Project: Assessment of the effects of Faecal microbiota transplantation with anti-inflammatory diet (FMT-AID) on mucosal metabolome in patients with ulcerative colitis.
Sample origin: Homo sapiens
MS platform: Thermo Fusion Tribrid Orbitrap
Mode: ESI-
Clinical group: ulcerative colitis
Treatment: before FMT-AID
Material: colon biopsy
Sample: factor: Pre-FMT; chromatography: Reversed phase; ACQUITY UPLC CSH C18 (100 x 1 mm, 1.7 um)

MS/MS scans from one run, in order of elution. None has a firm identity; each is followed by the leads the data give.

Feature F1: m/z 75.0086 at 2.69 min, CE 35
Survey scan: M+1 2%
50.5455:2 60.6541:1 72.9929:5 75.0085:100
The ion is C2H3O3-. This scan alone may not settle the call.

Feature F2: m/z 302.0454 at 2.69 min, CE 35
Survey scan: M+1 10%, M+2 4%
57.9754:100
Ion formula probably C10H12N3O6S-. This scan alone may not settle the call.
Peaks:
57.9754 CNS-

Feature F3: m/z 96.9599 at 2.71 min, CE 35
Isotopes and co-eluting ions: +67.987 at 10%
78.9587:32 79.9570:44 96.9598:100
The ion is HO4S-. Possibly formed in the source.

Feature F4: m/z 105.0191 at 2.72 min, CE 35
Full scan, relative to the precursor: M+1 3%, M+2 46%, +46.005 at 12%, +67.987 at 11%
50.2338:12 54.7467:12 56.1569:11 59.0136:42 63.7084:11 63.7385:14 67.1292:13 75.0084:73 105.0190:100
The ion is C3H5O4-.
Peaks:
59.0136 C2H3O2- (CH2O2 lost)
75.0084 C2H3O3- (CH2O lost)
105.0190 C3H5O4- precursor

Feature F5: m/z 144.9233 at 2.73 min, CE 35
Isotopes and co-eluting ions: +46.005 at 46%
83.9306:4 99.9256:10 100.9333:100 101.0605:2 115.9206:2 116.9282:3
Likely inorganic or metal-containing ion.

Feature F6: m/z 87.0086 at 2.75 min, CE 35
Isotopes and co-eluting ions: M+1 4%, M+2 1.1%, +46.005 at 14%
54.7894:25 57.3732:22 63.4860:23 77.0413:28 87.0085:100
Ion formula probably C3H3O3-. Another ion of the same compound would help confirm this.

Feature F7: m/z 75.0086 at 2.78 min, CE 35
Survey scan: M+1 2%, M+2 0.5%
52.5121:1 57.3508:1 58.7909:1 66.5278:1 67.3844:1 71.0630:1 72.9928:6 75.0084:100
The ion is C2H3O3-. This scan alone may not settle the call.

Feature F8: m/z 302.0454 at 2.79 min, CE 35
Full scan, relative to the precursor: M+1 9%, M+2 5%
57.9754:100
Ion formula probably C10H12N3O6S-. This scan alone may not settle the call.
Peaks:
57.9754 CNS-

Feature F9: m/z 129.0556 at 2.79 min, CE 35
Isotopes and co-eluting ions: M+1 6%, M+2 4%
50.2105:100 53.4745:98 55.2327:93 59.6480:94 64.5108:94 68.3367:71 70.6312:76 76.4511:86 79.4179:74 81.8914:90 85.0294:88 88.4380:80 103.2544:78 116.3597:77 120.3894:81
The ion is C6H9O3-. This scan alone may not settle the call. Much of the strong signal is not assigned to this ion.

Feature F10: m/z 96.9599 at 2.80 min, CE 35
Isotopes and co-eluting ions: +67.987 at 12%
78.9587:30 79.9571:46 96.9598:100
Ion formula probably HO4S-. Possibly formed in the source.

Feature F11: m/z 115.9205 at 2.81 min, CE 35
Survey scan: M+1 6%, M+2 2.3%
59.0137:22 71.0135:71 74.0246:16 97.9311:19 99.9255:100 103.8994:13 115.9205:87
Likely inorganic or metal-containing ion.

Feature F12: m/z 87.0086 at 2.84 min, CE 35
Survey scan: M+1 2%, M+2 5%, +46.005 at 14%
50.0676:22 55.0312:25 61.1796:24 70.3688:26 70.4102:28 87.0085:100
The ion is C3H3O3-. Possibly formed in the source. Much of the strong signal is not assigned to this ion.

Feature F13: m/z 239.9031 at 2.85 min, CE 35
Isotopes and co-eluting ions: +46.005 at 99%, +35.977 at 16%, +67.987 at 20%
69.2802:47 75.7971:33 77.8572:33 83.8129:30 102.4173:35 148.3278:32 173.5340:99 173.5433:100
Likely inorganic or metal-containing ion. This scan alone may not settle the call.

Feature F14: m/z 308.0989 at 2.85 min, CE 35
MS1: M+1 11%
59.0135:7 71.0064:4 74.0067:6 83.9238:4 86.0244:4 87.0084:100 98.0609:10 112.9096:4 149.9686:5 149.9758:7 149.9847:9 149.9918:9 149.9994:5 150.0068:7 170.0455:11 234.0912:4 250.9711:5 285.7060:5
Tentatively N-acetylneuraminate, CC(=O)NC1C(O)CC(O)(C(=O)O)OC1C(O)C(O)CO (C11H19NO9, [M-H]-). Likely class: Organooxygen compounds.
Peaks:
59.0135 C2H3O2-
86.0244 C3H4NO2-
87.0084 C3H3O3-
98.0609 C5H8NO-
149.9686 C2NO7-
170.0455 C7H8NO4-
Chance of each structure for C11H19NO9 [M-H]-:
N-acetylneuraminate, CC(=O)NC1C(O)CC(O)(C(=O)O)OC1C(O)C(O)CO: 0.66
Aceneuramic acid, CC(=O)NC(C(O)CC(=O)C(=O)O)C(O)C(O)C(O)CO: 0.06
something else: 0.28

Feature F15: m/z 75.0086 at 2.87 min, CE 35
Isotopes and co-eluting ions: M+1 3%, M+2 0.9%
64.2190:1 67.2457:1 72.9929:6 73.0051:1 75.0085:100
The ion is C2H3O3-. This scan alone may not settle the call.

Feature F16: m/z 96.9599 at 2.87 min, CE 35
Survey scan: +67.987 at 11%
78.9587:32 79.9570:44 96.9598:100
The ion is HO4S-. Possibly formed in the source.
